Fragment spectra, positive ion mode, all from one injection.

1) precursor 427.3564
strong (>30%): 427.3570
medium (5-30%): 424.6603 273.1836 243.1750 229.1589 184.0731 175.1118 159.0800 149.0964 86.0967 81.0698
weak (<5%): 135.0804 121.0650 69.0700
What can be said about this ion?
Low-mass fragments fit 149.0964 C10H13O+, 135.0804 C9H11O+, 121.0650 C8H9O+, 86.0967 C5H12N+, 81.0698 C6H9+, 69.0700 C5H9+. Formula: undetermined. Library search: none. RT 8.0 min.

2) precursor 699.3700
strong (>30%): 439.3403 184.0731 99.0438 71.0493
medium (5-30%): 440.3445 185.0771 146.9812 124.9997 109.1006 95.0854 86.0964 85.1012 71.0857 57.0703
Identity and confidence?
Low-mass fragments fit 109.1006 C8H13+, 99.0438 C5H7O2+, 95.0854 C7H11+, 86.0964 C5H12N+, 85.1012 C6H13+, 71.0857 C5H11+, 71.0493 C4H7O+, 57.0703 C4H9+. Tentative formulas, best first: C41H49F2N4O4+ (score 0.46, explains 95%); C38H50F3N4O5+ (score 0.41, explains 95%). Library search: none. RT 7.1 min.

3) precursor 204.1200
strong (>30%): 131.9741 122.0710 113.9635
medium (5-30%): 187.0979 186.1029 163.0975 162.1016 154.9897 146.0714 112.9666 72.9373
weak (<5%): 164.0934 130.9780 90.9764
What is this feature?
Low-mass fragments fit 122.0710 C6H8N3+. Formula: undetermined. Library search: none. RT 11.8 min.

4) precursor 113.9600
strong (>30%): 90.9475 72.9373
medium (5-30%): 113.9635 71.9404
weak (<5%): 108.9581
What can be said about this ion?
Likely inorganic or metal-containing ion. RT 7.0 min.

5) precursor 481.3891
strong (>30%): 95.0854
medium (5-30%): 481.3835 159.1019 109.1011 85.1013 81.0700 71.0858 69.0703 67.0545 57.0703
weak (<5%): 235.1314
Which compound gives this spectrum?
Low-mass fragments fit 159.1019 C8H15O3+, 109.1011 C8H13+, 95.0854 C7H11+, 85.1013 C6H13+, 81.0700 C6H9+, 71.0858 C5H11+, 69.0703 C5H9+, 67.0545 C5H7+, 57.0703 C4H9+. Tentative formulas, best first: C29H53O5+ (score 0.49, explains 94%); C30H49N4O+ (score 0.19, explains 84%). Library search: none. RT 7.7 min.

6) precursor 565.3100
strong (>30%): 341.3047 [C21H41O3+] 155.0102 [C3H8O5P+] 98.9840 [H4O4P+]
medium (5-30%): 342.3070 109.1009 [C8H13+] 109.0283 [C6H5O2+] 97.1011 [C7H13+] 95.0853 [C7H11+] 85.1012 [C6H13+] 83.0855 [C6H11+] 81.0698 [C6H9+] 81.0335 [C5H5O+] 71.0857 [C5H11+] 57.0703 [C4H9+]
What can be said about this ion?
Probably LPI 18:0, C27H53O12P, as [M+H-2H2O]+. RT 6.8 min.

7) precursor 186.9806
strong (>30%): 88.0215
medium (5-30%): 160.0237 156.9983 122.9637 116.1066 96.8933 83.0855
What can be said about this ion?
Likely inorganic or metal-containing ion. A better scan would help confirm this. RT 8.7 min.

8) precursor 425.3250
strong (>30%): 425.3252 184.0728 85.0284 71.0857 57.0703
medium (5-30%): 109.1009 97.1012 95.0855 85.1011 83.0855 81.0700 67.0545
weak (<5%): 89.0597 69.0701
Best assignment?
Low-mass fragments fit 109.1009 C8H13+, 97.1012 C7H13+, 95.0855 C7H11+, 85.1011 C6H13+, 85.0284 C4H5O2+, 83.0855 C6H11+, 81.0700 C6H9+, 71.0857 C5H11+, 67.0545 C5H7+, 57.0703 C4H9+. Formula: undetermined. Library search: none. RT 7.1 min.

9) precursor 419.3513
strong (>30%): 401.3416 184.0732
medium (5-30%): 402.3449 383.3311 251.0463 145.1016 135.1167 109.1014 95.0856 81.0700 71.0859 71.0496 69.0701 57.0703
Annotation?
Losses from the precursor: H2O to 401.3416, 2 H2O to 383.3311. Low-mass fragments fit 145.1016 C11H13+, 135.1167 C10H15+, 109.1014 C8H13+, 95.0856 C7H11+, 81.0700 C6H9+, 71.0859 C5H11+, 71.0496 C4H7O+, 69.0701 C5H9+, 57.0703 C4H9+. Formula: undetermined. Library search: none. RT 8.1 min.

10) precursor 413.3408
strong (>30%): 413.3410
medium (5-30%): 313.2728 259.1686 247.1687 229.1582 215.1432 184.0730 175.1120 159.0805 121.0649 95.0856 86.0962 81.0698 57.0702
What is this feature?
Low-mass fragments fit 121.0649 C8H9O+, 95.0856 C7H11+, 86.0962 C5H12N+, 81.0698 C6H9+, 57.0702 C4H9+. Formula: undetermined. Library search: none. RT 7.8 min.

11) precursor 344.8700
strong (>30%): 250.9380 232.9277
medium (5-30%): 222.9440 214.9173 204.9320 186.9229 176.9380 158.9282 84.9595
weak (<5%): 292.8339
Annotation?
Likely inorganic or metal-containing ion. RT 12.0 min.

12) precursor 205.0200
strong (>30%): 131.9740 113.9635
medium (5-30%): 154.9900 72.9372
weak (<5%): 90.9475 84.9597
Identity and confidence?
Likely inorganic or metal-containing ion. RT 11.9 min.

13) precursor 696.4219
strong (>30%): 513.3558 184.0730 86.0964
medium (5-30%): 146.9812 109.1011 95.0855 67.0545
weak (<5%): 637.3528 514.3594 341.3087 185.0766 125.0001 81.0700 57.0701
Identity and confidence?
Low-mass fragments fit 109.1011 C8H13+, 95.0855 C7H11+, 86.0964 C5H12N+, 67.0545 C5H7+. Formula: undetermined. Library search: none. RT 6.9 min.

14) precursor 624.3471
strong (>30%): 439.3412 [C26H47O5+] 184.0731 [C5H15NO4P+] 99.0439 [C5H7O2+] 71.0493 [C4H7O+]
medium (5-30%): 483.3645 440.3426 341.3041 [C21H41O3+] 109.1010 [C8H13+] 95.0853 [C7H11+] 86.0964 [C5H12N+] 85.1011 [C6H13+] 81.0699 [C6H9+] 71.0856 [C5H11+] 57.0703 [C4H9+]
What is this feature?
Tentatively the lipid PS 23:1;O (C29H54NO11P, [M+H]+). RT 7.2 min.

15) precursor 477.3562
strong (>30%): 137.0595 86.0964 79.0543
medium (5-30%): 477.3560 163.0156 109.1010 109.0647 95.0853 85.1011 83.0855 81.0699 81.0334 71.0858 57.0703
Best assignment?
Low-mass fragments fit 109.1010 C8H13+, 109.0647 C7H9O+, 95.0853 C7H11+, 86.0964 C5H12N+, 85.1011 C6H13+, 83.0855 C6H11+, 81.0699 C6H9+, 81.0334 C5H5O+, 79.0543 C6H7+, 71.0858 C5H11+, 57.0703 C4H9+. Formula: undetermined. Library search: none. RT 6.7 min.

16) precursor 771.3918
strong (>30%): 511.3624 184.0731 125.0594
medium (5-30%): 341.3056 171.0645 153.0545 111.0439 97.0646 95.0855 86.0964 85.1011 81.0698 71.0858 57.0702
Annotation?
Low-mass fragments fit 153.0545 C8H9O3+, 125.0594 C7H9O2+, 111.0439 C6H7O2+, 97.0646 C6H9O+, 95.0855 C7H11+, 86.0964 C5H12N+, 85.1011 C6H13+, 81.0698 C6H9+, 71.0858 C5H11+, 57.0702 C4H9+. Formula: undetermined. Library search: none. RT 7.0 min.

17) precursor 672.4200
strong (>30%): 613.3480 [C30H55NaO9P+] 489.3543 [C28H50NaO5+] 184.0730 146.9815 [C2H5NaO4P+] 86.0964 [C5H12N+]
medium (5-30%): 672.4222 [C33H64NNaO9P+ precursor] 614.3491 490.3603 109.1011 [C8H13+] 95.0853 [C7H11+] 81.0699 [C6H9+] 71.0857 [C5H11+] 71.0732 67.0545 [C5H7+]
What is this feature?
Tentatively the lipid PC 25:1;O (C33H64NO9P, [M+Na]+). RT 7.3 min.

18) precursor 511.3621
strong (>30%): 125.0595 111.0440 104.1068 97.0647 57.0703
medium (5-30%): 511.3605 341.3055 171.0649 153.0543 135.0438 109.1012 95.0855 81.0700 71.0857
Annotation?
Low-mass fragments fit 153.0543 C8H9O3+, 125.0595 C7H9O2+, 111.0440 C6H7O2+, 109.1012 C8H13+, 104.1068 C5H14NO+, 97.0647 C6H9O+, 95.0855 C7H11+, 81.0700 C6H9+, 71.0857 C5H11+, 57.0703 C4H9+. Possible markers: 104.1068 (choline). Formula: undetermined. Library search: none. RT 7.1 min.

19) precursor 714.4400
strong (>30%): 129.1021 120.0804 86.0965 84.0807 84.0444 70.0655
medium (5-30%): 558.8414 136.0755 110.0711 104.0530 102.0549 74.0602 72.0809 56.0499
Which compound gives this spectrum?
Low-mass fragments fit 136.0755 C8H10NO+, 129.1021 C6H13N2O+, 120.0804 C8H10N+, 110.0711 C5H8N3+, 102.0549 C4H8NO2+, 86.0965 C5H12N+, 84.0807 C5H10N+, 84.0444 C4H6NO+, 74.0602 C3H8NO+, 72.0809 C4H10N+, 70.0655 C4H8N+, 56.0499 C3H6N+. Possible markers: 136.0755 (tyrosine immonium), 120.0804 (phenylalanine immonium), 110.0711 (histidine immonium). Formula: undetermined. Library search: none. RT 12.0 min.

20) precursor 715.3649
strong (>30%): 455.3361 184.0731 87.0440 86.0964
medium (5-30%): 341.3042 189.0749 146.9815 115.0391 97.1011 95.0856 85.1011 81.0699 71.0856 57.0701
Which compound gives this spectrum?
Low-mass fragments fit 115.0391 C5H7O3+, 97.1011 C7H13+, 95.0856 C7H11+, 87.0440 C4H7O2+, 86.0964 C5H12N+, 85.1011 C6H13+, 81.0699 C6H9+, 71.0856 C5H11+, 57.0701 C4H9+. Formula: undetermined. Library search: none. RT 7.0 min.

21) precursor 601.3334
strong (>30%): 341.3044 [C21H41O3+] 155.0102 [C3H8O5P+]
medium (5-30%): 342.3079 109.1011 [C8H13+] 98.9844 [H4O4P+] 97.1011 [C7H13+] 95.0854 [C7H11+] 85.1011 [C6H13+] 83.0855 [C6H11+] 71.0856 [C5H11+] 57.0703 [C4H9+]
weak (<5%): 109.0281 81.0700 67.0544
Identity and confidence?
Probably LPI 18:0, C27H53O12P, as [M+H]+. RT 6.8 min.

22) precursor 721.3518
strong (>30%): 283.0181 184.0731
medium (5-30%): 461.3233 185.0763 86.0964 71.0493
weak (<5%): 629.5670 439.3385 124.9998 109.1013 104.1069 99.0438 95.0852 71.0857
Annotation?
Low-mass fragments fit 86.0964 C5H12N+, 71.0493 C4H7O+. Formula: undetermined. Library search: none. RT 7.2 min.

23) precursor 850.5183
strong (>30%): 184.0731 86.0964 [C5H12N+]
medium (5-30%): 667.4542 185.0774 146.9815 [C2H5NaO4P+] 124.9998
weak (<5%): 186.0770 104.1067 71.0732
Which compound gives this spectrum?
Best ion formula, uncertain: C44H78NNaO11P+. RT 7.6 min.

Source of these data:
Organism: Mus musculus
Instrument: Q Exactive
Preparation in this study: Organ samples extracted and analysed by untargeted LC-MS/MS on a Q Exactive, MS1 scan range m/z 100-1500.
Run details: sex: female; material: liver
Study: ABX 3D Mouse Plates 22-28
Keywords: 3DMouse
